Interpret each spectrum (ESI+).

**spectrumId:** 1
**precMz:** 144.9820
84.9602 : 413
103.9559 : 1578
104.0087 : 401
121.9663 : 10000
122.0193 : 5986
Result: Likely inorganic or metal-containing ion. Confidence 0.80. RT 137 s.

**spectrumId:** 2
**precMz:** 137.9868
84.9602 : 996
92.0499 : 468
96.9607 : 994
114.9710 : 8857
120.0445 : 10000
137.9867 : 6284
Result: Likely inorganic or metal-containing ion. Confidence 0.80. RT 138 s.

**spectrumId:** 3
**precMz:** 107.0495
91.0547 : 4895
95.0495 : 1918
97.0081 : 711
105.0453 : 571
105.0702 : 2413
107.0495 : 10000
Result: Ion formula C7H7O+; adduct and structure open. RT 123 s.

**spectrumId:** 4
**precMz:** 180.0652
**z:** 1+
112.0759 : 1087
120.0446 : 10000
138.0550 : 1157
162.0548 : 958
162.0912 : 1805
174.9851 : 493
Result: Tentatively N-Acetylanthranilic acid, CC(=O)Nc1ccccc1C(=O)O (C9H9NO3, [M+H]+). Confidence 0.66. RT 148 s.
Candidates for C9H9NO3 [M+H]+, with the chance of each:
- 66% N-Acetylanthranilic acid, CC(=O)Nc1ccccc1C(=O)O
- 4% 4-Acetamidobenzoic acid, CC(=O)Nc1ccc(C(=O)O)cc1
- 30% something else
Assigned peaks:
- m/z 120.0446 C7H6NO+ (loss of C2H4O2)
- m/z 138.0550 C7H8NO2+ (loss of C2H2O)
- m/z 162.0548 C9H8NO2+ (loss of H2O)

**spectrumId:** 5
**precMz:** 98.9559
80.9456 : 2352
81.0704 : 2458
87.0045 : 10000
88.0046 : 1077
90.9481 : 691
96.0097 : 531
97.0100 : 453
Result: Precursor loses H2O to 80.9456. RT 138 s.

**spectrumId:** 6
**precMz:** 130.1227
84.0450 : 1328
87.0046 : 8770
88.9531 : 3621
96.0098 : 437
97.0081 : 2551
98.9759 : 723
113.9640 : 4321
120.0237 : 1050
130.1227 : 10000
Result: Best ion formula, uncertain: C7H16NO+. Some main peaks are unassigned, so the spectrum may be mixed. RT 153 s.

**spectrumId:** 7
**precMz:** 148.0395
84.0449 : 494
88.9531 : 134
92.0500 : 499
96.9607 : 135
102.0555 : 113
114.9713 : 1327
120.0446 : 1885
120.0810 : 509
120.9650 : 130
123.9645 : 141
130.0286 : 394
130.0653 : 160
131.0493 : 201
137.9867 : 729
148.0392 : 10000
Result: Likely formula C8H5NO2 ([M+H]+, ion C8H6NO2+). RT 145 s.

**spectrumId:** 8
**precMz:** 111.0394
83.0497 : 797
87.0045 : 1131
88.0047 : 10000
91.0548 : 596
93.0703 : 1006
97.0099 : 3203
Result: No confident match or formula. RT 138 s.

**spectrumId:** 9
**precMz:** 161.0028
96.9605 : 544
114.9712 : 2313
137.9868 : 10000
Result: Likely inorganic or metal-containing ion. Confidence 0.80. RT 144 s.

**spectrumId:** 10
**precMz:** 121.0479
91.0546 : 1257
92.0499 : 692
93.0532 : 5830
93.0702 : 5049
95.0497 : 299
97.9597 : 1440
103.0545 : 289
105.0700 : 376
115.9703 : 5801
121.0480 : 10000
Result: Precursor loses CO to 93.0532. RT 122 s.

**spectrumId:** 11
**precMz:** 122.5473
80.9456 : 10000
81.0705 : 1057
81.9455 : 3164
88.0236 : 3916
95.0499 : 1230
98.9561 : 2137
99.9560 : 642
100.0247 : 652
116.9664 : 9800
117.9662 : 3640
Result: Not annotated. RT 134 s.

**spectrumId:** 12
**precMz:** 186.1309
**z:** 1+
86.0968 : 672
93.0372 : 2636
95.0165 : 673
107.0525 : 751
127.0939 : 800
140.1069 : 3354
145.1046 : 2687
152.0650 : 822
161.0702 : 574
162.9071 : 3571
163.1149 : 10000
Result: Small ions: 86.0968 C5H12N+. RT 149 s.

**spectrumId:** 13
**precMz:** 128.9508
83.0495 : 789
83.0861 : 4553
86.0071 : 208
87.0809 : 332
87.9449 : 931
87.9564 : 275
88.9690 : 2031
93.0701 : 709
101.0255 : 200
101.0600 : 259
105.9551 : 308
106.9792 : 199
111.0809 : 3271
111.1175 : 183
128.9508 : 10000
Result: Not annotated. RT 141 s.

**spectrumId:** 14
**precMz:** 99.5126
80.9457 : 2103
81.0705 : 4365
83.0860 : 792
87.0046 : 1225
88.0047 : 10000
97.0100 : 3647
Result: No confident match or formula. RT 142 s.

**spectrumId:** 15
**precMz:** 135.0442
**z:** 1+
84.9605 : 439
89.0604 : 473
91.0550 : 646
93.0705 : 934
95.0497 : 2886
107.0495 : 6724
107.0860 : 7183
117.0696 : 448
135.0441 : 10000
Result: Ion formula C8H7O2+; adduct and structure open. Confidence 1.00. RT 148 s.
Assigned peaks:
- m/z 91.0550 C7H7+ (loss of CO2)
- m/z 107.0495 C7H7O+ (loss of CO)
- m/z 135.0441 C8H7O2+ precursor

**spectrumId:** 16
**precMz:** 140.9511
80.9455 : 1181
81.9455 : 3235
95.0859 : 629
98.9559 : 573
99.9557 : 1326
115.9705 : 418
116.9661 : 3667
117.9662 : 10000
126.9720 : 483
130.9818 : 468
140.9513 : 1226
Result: Likely inorganic or metal-containing ion. Confidence 0.80. RT 120 s.

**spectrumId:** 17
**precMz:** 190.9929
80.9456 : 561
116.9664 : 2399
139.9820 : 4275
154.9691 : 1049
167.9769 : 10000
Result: Likely inorganic or metal-containing ion. Confidence 0.80. RT 135 s.

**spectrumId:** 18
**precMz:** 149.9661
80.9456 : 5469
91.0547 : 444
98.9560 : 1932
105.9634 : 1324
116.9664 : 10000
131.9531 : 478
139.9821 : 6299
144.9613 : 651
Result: Likely inorganic or metal-containing ion. Confidence 0.80. RT 143 s.

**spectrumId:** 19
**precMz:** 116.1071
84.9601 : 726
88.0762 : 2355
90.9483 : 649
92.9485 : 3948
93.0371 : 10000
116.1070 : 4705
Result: Precursor loses C2H4 to 88.0762. Small ions: 88.0762 C4H10NO+. RT 144 s.

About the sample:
Organism: Streptomyces albus
MS platform: Q Exactive
Preparation in this study: Grown on ISP2 agar 6 days; extracted with butanol or methanol; Q Exactive LC-MS/MS.
This injection: medium: ISP2 agar; time: 6 days; strain: J1074
Study: Streptomyces albus J1074
